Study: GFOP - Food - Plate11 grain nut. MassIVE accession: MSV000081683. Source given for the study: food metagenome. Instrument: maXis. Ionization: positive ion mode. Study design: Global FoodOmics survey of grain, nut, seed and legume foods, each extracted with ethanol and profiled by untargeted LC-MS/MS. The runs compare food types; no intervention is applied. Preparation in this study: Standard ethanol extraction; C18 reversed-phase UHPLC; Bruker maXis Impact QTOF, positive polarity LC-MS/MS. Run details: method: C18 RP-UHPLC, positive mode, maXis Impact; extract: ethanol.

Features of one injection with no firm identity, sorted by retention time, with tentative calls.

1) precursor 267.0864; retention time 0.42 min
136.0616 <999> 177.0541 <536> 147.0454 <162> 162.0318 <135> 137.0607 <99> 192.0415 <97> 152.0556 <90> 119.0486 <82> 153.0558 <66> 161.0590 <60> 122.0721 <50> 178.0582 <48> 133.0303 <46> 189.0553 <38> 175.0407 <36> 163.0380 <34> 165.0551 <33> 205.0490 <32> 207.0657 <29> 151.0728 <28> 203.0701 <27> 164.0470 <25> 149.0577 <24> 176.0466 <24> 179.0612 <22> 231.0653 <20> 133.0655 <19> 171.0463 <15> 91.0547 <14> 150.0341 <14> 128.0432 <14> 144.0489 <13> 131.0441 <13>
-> Low-mass fragments fit 153.0558 C8H9O3+, 137.0607 C8H9O2+.

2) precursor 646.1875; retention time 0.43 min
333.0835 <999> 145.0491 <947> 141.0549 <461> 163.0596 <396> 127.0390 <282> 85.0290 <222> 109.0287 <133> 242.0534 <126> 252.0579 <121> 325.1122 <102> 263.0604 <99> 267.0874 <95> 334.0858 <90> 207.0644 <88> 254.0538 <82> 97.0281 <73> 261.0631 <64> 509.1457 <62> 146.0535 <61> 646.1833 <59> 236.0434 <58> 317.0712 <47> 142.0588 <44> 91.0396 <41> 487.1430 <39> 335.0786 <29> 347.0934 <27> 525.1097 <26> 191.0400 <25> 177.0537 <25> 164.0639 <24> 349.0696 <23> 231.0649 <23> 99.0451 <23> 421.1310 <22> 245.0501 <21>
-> Low-mass fragments fit 109.0287 C6H5O2+, 85.0290 C4H5O2+.

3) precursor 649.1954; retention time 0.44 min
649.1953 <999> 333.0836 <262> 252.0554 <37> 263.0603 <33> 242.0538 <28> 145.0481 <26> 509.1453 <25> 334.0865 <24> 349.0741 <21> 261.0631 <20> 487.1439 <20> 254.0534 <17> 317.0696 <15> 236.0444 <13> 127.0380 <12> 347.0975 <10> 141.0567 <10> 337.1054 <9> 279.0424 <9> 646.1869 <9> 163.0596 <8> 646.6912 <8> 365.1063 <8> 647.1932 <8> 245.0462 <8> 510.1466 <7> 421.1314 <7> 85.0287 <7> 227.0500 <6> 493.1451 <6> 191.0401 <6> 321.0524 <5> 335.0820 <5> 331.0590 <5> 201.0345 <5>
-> [M+Na]+ of C25H38O18; a weak lead is COc1cc(OC2OC(COC3OC(COC4OC(CO)C(O)C(O)C4O)C(O)C(O)C3O)C(O)C(O)C2O)ccc1O or something close to it.
Peak formulas, by exact mass: 145.0481 C4H10NaO4+; 263.0603 C6H15O11+; 333.0836 C13H17O10+; 349.0741 C11H18NaO11+; 487.1439 C19H28NaO13+

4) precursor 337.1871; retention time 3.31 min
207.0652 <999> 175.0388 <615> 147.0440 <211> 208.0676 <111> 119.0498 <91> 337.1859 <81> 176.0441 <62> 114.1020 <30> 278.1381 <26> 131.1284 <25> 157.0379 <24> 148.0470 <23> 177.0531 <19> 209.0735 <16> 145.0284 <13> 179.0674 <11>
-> [M+H]+ of C16H24N4O4; best candidate, uncertain: Sinapoylagmatine, COc1cc(C=CC(=O)NCCCCN=C(N)N)cc(OC)c1O. Likely class: Cinnamic acids and derivatives.
Peak formulas, by exact mass: 119.0498 C8H7O+; 147.0440 C9H7O2+; 175.0388 C10H7O3+; 207.0652 C11H11O4+; 337.1859 C16H25N4O4+ (precursor)
Possible structures for C16H24N4O4 [M+H]+ (probability): Sinapoylagmatine, COc1cc(C=CC(=O)NCCCCN=C(N)N)cc(OC)c1O, p=66%; other, p=34%

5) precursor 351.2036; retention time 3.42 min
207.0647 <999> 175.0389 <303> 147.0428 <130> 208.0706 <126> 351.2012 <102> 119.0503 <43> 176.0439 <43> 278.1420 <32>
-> Ion C17H27N4O4+, likely [M+H]+ of C17H26N4O4; structure open. Likely class: Cinnamic acids and derivatives.
Peak formulas, by exact mass: 119.0503 C8H7O+; 147.0428 C7H5N3O+•; 175.0389 C10H7O3+; 351.2012 C17H27N4O4+ (precursor)
Possible structures for C17H26N4O4 [M+H]+ (probability): CNC(=N)NCCCCNC(=O)C=Cc1cc(OC)c(O)c(OC)c1 (in silico), p=11%; other, p=89%

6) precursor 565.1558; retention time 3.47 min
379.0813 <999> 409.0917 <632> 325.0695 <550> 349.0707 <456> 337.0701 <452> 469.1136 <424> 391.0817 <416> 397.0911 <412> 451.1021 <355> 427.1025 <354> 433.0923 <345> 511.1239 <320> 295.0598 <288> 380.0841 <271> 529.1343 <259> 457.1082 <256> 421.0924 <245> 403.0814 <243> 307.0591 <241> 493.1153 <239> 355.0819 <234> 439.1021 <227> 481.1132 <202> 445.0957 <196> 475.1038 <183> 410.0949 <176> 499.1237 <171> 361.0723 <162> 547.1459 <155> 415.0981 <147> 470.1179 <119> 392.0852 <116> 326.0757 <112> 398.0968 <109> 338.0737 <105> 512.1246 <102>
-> The ion is C26H29O14+. Likely class: Flavonoids.
Peak formulas, by exact mass: 295.0598 C17H11O5+; 307.0591 C18H11O5+; 337.0701 C19H13O6+; 355.0819 C19H15O7+; 397.0911 C21H17O8+; 403.0814 C23H15O7+; 421.0924 C23H17O8+; 427.1025 C22H19O9+; 433.0923 C24H17O8+; 439.1021 C23H19O9+; 451.1021 C24H19O9+; 469.1136 C24H21O10+; 475.1038 C26H19O9+; 481.1132 C25H21O10+; 493.1153 C26H21O10+; 499.1237 C25H23O11+; 511.1239 C26H23O11+; 529.1343 C26H25O12+; 547.1459 C26H27O13+

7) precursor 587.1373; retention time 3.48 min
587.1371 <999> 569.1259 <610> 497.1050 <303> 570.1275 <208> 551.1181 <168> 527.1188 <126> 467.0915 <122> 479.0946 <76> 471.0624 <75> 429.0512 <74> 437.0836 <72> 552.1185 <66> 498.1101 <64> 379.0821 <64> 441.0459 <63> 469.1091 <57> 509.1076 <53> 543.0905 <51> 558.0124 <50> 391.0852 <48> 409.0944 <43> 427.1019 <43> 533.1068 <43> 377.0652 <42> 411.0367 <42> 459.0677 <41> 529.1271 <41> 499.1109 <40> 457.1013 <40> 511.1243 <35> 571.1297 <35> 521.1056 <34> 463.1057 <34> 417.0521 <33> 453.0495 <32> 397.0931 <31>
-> [M+Na]+ of C26H28O14; best candidate, uncertain: Schaftoside, O=c1cc(-c2ccc(O)cc2)oc2c(C3OCC(O)C(O)C3O)c(O)c(C3OC(CO)C(O)C(O)C3O)c(O)c12. Likely class: Flavonoids.
Peak formulas, by exact mass: 377.0652 C19H14NaO7+; 379.0821 C21H15O7+; 391.0852 C13H20NaO12+; 397.0931 C21H17O8+; 437.0836 C21H18NaO9+; 441.0459 C19H14NaO11+; 457.1013 C19H21O13+; 469.1091 C22H22NaO10+; 479.0946 C23H20NaO10+; 497.1050 C23H22NaO11+; 569.1259 C26H26NaO13+; 587.1371 C26H28NaO14+ (precursor)
Possible structures for C26H28O14 [M+Na]+ (probability): Schaftoside, O=c1cc(-c2ccc(O)cc2)oc2c(C3OCC(O)C(O)C3O)c(O)c(C3OC(CO)C(O)C(O)C3O)c(O)c12, p=57%; Isoschaftoside, O=c1cc(-c2ccc(O)cc2)oc2c(C3OC(CO)C(O)C(O)C3O)c(O)c(C3OCC(O)C(O)C3O)c(O)c12, p=11%; COc1ccc(-c2cc(=O)c3c(O)c(C4OCC(O)C(O)C4O)c(O)c(C4OCC(O)C(O)C4O)c3o2)cc1O, p=3%; other, p=29%

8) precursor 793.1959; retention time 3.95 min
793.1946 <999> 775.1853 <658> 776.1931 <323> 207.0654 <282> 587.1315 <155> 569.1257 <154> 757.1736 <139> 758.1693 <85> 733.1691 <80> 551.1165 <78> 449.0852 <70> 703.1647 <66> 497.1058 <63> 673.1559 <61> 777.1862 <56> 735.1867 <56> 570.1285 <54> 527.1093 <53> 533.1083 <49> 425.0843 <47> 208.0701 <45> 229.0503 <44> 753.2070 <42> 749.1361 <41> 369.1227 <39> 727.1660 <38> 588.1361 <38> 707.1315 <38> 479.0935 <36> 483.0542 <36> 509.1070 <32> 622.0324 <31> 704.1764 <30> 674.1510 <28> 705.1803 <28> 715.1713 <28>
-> [M+Na]+ of C37H38O18; a weak lead is COc1cc(C=CC(=O)OC2C(c3c(O)c(C4OC(CO)C(O)C(O)C4O)c4oc(-c5ccc(O)cc5)cc(=O)c4c3O)OCC(O)C2O)cc(OC)c1O or something close to it. Likely class: Flavonoids.
Peak formulas, by exact mass: 207.0654 C11H11O4+; 229.0503 C13H9O4+; 425.0843 C20H18NaO9+; 479.0935 C23H20NaO10+; 497.1058 C23H22NaO11+; 569.1257 C26H26NaO13+; 715.1713 C37H31O15+; 749.1361 C34H30NaO18+; 753.2070 C37H37O17+; 775.1853 C37H36NaO17+; 776.1931 C37H37NaO17+•; 793.1946 C37H38NaO18+ (precursor)

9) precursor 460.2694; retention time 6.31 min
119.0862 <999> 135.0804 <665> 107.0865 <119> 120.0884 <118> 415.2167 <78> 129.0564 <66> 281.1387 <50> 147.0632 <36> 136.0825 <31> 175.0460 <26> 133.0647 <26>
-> Low-mass fragments fit 119.0862 C9H11+, 107.0865 C8H11+. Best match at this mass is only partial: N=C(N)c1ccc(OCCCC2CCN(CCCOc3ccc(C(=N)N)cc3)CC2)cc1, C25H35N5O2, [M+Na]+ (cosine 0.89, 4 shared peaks).

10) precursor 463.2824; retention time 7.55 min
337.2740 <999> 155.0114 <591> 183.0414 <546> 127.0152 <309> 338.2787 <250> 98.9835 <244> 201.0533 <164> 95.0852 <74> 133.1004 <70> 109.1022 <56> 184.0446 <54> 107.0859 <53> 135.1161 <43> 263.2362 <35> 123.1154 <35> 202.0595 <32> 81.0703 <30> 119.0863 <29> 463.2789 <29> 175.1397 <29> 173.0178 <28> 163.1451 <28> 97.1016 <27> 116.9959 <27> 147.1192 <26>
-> [M+H]+ of C23H43O7P; a weak lead is CCCCCC=CCC=CCCCCCCCC(=O)OCC(O)COP(=O)(O)OCC or something close to it.
Peak formulas, by exact mass: 95.0852 C7H11+; 98.9835 H4O4P+; 107.0859 C8H11+; 109.1022 C8H13+; 127.0152 C2H8O4P+; 155.0114 C3H8O5P+; 183.0414 C5H12O5P+; 201.0533 C5H14O6P+; 337.2740 C21H37O3+; 463.2789 C23H44O7P+ (precursor)
Possible structures for C23H43O7P [M+H]+ (probability): CCCCCC=CCC=CCCCCCCCC(=O)OCC(O)COP(=O)(O)OCC, p=41%; CCCCCC=CCC=CCCCCCCCC(=O)OC(CO)COP(=O)(O)OCC (in silico), p=5%; other, p=54%

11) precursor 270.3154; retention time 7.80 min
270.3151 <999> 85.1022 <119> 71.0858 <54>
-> The ion is C18H40N+. Likely class: Organonitrogen compounds.
Peak formulas, by exact mass: 71.0858 C5H11+; 85.1022 C6H13+; 270.3151 C18H40N+ (precursor)

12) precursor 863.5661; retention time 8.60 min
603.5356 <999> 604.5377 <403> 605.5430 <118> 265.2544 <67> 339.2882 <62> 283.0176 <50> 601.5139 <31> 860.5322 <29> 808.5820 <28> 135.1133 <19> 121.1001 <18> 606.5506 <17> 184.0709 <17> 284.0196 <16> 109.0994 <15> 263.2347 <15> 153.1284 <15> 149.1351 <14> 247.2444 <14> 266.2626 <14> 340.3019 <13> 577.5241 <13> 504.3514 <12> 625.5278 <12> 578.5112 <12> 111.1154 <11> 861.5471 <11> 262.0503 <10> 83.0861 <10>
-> Ion C45H84O13P+, likely [M+H]+ of C45H83O13P; structure open.
Peak formulas, by exact mass: 265.2544 C18H33O+; 283.0176 C15H8O4P+; 339.2882 C21H39O3+; 603.5356 C39H71O4+

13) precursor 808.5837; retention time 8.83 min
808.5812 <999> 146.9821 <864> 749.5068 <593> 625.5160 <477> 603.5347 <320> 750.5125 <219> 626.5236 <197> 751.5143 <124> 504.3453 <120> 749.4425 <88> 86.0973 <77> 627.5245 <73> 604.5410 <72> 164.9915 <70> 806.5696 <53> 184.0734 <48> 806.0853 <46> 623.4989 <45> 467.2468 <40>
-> Ion C44H84NNaO8P+, likely [M+Na]+ of C44H84NO8P; structure open. Likely class: Glycerophospholipids.
Peak formulas, by exact mass: 86.0973 C5H12N+; 146.9821 C2H5NaO4P+; 626.5236 C35H74NNaO4P+; 749.5068 C41H75NaO8P+; 808.5812 C44H84NNaO8P+ (precursor)

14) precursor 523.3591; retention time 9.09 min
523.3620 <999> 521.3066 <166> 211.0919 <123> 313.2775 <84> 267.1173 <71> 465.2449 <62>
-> Ion formula probably C28H52NaO7+. This scan alone may not settle the call.

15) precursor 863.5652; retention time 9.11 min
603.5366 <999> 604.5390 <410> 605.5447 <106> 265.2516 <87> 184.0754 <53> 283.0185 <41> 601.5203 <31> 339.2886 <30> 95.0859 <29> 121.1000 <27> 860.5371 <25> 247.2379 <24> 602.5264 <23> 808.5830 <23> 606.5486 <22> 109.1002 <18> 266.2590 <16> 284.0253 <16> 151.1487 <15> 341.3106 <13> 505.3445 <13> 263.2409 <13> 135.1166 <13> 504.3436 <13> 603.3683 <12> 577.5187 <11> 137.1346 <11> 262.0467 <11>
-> Ion C45H84O13P+, likely [M+H]+ of C45H83O13P; structure open.
Peak formulas, by exact mass: 265.2516 C18H33O+; 603.5366 C39H71O4+

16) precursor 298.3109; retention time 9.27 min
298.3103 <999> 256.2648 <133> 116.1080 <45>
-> Ion C19H40NO+, likely [M+H]+ of C19H39NO; structure open.
Peak formulas, by exact mass: 116.1080 C6H14NO+; 256.2648 C16H34NO+; 298.3103 C19H40NO+ (precursor)
